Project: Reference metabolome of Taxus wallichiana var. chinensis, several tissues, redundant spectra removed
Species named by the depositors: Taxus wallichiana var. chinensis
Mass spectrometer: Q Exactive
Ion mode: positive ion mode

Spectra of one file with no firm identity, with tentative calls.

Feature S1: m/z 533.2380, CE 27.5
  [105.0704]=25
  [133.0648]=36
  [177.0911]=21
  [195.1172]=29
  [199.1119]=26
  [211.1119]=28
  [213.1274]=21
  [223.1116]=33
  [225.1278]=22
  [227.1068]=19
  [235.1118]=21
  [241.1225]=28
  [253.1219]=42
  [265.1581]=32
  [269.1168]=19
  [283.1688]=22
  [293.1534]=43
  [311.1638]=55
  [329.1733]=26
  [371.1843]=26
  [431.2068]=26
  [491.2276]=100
Tentative composition C28H37O10+.
Fragment ions: 491.2276: C26H35O9+ (C2H2O lost); 431.2068: C24H31O7+ (C4H6O3 lost); 311.1638: C20H23O3+; 293.1534: C20H21O2+; 283.1688: C19H23O2+; 269.1168: C17H17O3+; 265.1581: C19H21O+; 253.1219: C17H17O2+; 241.1225: C16H17O2+; 235.1118: C17H15O+; 227.1068: C15H15O2+; 225.1278: C16H17O+; 223.1116: C16H15O+; 213.1274: C15H17O+; 211.1119: C15H15O+; 199.1119: C14H15O+; 195.1172: C15H15+; 177.0911: C11H13O2+; 133.0648: C9H9O+; 105.0704: C8H9+

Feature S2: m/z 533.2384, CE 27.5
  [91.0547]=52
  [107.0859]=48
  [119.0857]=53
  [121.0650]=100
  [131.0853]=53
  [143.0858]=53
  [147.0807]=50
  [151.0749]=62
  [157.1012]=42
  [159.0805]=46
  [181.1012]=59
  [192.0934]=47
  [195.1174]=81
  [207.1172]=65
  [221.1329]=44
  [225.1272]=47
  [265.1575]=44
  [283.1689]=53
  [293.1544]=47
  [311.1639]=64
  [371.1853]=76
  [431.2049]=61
Tentative composition C28H37O10+.
Fragment ions: 371.1853: C22H27O5+ (C6H10O5 lost); 311.1639: C20H23O3+; 293.1544: C20H21O2+; 283.1689: C19H23O2+; 225.1272: C16H17O+; 221.1329: C17H17+; 207.1172: C16H15+; 195.1174: C15H15+; 192.0934: C15H12+•; 181.1012: C14H13+; 159.0805: C11H11O+; 157.1012: C12H13+; 151.0749: C9H11O2+; 147.0807: C10H11O+; 143.0858: C11H11+; 131.0853: C10H11+; 121.0650: C8H9O+; 119.0857: C9H11+; 107.0859: C8H11+; 91.0547: C7H7+

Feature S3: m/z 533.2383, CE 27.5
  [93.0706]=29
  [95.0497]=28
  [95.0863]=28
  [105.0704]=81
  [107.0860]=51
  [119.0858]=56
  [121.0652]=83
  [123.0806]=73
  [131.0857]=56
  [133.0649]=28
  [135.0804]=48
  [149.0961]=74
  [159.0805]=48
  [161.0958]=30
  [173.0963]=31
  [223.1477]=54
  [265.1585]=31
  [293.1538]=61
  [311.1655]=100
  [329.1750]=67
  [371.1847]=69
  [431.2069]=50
The ion is C28H37O10+.
Fragment ions: 431.2069: C24H31O7+ (C4H6O3 lost); 371.1847: C22H27O5+ (C6H10O5 lost); 329.1750: C20H25O4+; 293.1538: C20H21O2+; 265.1585: C19H21O+; 223.1477: C17H19+; 173.0963: C12H13O+; 161.0958: C11H13O+; 159.0805: C11H11O+; 149.0961: C10H13O+; 135.0804: C9H11O+; 133.0649: C9H9O+; 131.0857: C10H11+; 123.0806: C8H11O+; 121.0652: C8H9O+; 119.0858: C9H11+; 107.0860: C8H11+; 105.0704: C8H9+; 95.0863: C7H11+; 95.0497: C6H7O+; 93.0706: C7H9+
